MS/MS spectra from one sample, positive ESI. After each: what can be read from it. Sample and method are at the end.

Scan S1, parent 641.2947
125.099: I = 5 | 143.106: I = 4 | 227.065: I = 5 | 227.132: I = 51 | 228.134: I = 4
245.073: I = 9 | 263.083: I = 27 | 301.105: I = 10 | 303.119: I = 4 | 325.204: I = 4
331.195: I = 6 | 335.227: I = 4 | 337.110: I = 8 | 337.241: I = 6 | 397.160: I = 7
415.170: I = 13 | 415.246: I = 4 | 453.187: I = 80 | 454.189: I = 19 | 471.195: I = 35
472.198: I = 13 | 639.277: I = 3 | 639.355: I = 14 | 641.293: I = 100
Tentative composition C30H50KO12+. Eluted at 5.8 min.
Peak assignments: 143.106 C8H15O2+ | 245.073 C16H14K+ | 325.204 C18H29O5+ | 331.195 C20H27O4+ | 337.241 C20H33O4+ | 397.160 C18H30KO7+ | 415.170 C18H32KO8+ | 415.246 C20H40KO6+ | 453.187 C21H34KO8+ | 471.195 C21H36KO9+ | 641.293 C30H50KO12+ precursor

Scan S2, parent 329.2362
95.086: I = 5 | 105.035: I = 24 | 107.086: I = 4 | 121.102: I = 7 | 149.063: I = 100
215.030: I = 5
Tentative composition C18H33O5+. This ion alone may not settle the call. Much of the strong signal is not assigned to this ion. Eluted at 5.9 min.

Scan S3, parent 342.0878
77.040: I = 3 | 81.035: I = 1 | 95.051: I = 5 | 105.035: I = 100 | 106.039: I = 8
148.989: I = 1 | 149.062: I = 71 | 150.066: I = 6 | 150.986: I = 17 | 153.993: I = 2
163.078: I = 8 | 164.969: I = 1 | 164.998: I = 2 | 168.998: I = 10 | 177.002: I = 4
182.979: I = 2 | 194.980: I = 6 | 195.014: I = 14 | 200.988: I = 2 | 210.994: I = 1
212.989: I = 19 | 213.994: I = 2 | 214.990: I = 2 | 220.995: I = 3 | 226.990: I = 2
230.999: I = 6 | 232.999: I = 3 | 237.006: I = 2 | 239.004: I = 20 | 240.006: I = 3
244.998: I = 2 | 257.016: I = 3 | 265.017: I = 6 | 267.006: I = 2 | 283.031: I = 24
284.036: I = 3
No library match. No confident formula. Fragments with one fitting formula: 95.051 C6H7O+. Eluted at 6.0 min.

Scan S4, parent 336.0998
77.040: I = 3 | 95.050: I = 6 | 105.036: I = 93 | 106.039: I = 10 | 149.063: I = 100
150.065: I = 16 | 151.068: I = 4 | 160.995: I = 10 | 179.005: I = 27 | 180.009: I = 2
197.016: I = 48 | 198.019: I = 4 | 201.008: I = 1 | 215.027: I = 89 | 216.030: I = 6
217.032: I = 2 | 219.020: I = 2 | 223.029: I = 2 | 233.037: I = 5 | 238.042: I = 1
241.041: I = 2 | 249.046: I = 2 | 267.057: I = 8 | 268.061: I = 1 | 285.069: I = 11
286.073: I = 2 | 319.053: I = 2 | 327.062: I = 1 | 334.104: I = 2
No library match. Candidate ion formulas, none certain: C15H18N3O4S+ (96% of fragment height). Eluted at 6.1 min.

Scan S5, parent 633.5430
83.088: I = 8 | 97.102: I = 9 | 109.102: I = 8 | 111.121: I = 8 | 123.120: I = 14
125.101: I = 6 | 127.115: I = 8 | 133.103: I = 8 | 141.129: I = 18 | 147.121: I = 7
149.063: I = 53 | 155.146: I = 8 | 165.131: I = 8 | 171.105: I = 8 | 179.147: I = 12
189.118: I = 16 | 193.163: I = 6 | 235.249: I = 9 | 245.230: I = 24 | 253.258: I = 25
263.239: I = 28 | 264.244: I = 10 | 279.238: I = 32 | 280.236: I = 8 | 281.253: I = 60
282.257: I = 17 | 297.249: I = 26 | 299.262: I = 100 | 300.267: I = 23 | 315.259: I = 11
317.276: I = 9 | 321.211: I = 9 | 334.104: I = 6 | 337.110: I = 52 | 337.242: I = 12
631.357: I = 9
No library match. No confident formula. Fragments with one fitting formula: 109.102 C8H13+, 97.102 C7H13+. Eluted at 6.2 min.

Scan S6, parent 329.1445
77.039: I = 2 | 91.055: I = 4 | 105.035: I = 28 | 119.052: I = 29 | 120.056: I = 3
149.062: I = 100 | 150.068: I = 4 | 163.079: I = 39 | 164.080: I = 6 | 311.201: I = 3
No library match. Candidate ion formulas, none certain: C17H21N4OS+ (96% of fragment height). Eluted at 6.4 min.

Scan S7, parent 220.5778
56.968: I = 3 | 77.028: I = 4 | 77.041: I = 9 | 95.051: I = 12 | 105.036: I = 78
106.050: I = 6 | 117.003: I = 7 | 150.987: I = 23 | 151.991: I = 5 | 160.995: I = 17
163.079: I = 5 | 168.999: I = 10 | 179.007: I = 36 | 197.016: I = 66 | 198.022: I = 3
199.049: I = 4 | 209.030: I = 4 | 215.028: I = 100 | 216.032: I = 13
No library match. No confident formula. Eluted at 6.8 min.

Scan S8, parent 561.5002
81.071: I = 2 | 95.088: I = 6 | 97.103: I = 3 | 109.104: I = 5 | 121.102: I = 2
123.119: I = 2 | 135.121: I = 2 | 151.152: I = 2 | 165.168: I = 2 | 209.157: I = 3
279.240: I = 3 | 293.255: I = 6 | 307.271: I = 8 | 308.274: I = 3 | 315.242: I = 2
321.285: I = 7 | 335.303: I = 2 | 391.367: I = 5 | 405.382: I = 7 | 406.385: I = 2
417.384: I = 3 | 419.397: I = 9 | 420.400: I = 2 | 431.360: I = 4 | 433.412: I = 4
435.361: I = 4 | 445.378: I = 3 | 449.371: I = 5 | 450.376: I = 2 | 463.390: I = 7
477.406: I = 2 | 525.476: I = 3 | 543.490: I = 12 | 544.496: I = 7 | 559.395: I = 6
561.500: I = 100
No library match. No confident formula. Neutral losses: H2O to 543.490, 2 H2O to 525.476. Fragments with one fitting formula: 97.103 C7H13+, 81.071 C6H9+. Eluted at 6.8 min.

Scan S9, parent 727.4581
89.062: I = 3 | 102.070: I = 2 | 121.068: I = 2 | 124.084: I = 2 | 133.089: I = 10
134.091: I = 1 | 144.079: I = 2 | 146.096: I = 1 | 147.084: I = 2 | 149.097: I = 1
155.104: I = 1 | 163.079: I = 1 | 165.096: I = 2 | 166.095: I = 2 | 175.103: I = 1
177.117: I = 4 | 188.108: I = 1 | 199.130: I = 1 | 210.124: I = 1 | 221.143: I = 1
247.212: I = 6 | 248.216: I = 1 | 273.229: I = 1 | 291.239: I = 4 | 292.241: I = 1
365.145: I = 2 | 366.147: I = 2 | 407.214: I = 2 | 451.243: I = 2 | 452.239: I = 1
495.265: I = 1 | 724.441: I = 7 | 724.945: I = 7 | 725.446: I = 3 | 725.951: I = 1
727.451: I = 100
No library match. No confident formula. Fragments with one fitting formula: 89.062 C4H9O2+. Eluted at 6.9 min.

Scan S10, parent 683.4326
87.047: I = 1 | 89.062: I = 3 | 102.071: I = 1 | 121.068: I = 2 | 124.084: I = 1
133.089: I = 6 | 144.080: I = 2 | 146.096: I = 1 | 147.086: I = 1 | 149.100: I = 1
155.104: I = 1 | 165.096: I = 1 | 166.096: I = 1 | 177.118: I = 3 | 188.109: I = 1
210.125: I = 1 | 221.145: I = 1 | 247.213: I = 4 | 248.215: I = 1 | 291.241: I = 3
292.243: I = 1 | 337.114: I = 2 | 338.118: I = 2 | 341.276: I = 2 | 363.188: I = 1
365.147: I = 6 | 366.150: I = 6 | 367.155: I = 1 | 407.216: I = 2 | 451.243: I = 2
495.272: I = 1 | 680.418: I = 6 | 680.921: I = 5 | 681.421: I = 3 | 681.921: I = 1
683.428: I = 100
Tentative composition C35H64NaO11+. This scan alone may not settle the call. Eluted at 6.9 min.

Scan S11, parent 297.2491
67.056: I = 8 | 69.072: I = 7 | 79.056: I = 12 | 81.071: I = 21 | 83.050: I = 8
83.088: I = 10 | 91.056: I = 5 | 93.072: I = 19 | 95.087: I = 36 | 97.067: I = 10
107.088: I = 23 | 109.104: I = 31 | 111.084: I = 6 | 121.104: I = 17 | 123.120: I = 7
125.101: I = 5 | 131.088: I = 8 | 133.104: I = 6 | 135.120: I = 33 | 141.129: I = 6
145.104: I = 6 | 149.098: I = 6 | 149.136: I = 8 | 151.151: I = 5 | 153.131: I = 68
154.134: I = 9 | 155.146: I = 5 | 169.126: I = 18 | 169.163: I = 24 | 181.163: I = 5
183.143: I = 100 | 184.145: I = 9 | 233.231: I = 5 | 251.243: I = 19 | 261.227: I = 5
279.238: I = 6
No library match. No confident formula. Neutral losses: CH2O2 to 251.243. Fragments with one fitting formula: 95.087 C7H11+, 81.071 C6H9+, 79.056 C6H7+, 69.072 C5H9+, 67.056 C5H7+. Eluted at 7.1 min.

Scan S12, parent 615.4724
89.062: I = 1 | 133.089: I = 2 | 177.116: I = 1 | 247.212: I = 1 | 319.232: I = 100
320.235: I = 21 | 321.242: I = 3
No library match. Candidate ion formulas, none certain: C37H63N2O5+ (94% of fragment height). Eluted at 7.1 min.

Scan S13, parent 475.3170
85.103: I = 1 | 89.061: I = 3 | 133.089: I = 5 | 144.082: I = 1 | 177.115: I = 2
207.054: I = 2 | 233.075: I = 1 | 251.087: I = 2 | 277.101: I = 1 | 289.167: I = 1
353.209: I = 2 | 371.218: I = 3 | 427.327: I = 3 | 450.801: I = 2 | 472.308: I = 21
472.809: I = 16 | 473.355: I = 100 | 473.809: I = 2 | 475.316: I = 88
Tentative composition C27H43N2O5+. The call may need more than this one scan. Much of the strong signal is not assigned to this ion. Eluted at 7.2 min.

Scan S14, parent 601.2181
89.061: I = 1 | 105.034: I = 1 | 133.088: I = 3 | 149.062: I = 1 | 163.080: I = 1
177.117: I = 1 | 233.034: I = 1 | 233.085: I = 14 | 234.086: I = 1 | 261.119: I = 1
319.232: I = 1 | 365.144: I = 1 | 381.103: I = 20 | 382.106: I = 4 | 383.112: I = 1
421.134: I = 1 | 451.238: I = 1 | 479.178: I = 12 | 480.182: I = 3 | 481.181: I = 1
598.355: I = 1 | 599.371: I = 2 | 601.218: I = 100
Tentative composition C25H38NaO15+. The call may need more than this one scan. Confidence 0.63. Eluted at 7.2 min.
Peak assignments: 89.061 C4H9O2+ | 601.218 C25H38NaO15+ precursor

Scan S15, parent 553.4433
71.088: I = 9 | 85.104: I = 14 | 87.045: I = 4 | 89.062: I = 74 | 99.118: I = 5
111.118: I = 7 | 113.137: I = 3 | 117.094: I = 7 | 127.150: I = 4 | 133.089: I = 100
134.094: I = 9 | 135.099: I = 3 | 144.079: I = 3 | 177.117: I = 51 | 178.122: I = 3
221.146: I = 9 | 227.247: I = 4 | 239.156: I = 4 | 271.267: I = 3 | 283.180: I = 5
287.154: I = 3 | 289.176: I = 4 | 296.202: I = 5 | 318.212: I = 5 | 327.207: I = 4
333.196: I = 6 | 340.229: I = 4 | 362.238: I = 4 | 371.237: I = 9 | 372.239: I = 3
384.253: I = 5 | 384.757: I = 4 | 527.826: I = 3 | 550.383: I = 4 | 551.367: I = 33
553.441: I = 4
Tentative composition C28H61N2O8+. This ion alone may not settle the call. Confidence 0.88. Eluted at 7.3 min.
Peak assignments: 99.118 C7H15+ | 111.118 C8H15+ | 227.247 C14H31N2+ | 239.156 C16H19N2+ | 296.202 C20H26NO+ | 371.237 C15H35N2O8+ | 553.441 C28H61N2O8+ precursor

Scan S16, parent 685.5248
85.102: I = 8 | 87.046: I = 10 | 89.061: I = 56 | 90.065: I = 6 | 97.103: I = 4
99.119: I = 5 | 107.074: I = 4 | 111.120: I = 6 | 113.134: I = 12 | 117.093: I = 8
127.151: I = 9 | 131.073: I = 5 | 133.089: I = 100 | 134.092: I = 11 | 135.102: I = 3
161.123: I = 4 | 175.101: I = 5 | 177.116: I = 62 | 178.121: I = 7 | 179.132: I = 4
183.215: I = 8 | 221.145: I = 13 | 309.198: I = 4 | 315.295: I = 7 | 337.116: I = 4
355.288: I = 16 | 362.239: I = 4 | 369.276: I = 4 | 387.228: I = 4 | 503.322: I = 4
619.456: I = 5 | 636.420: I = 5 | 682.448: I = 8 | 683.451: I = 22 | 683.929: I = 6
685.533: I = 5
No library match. No confident formula. Fragments with one fitting formula: 117.093 C6H13O2+, 113.134 C8H17+, 89.061 C4H9O2+, 85.102 C6H13+. Eluted at 7.3 min.

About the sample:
Source: Homo sapiens
Mass spectrometer: maXis
Preparation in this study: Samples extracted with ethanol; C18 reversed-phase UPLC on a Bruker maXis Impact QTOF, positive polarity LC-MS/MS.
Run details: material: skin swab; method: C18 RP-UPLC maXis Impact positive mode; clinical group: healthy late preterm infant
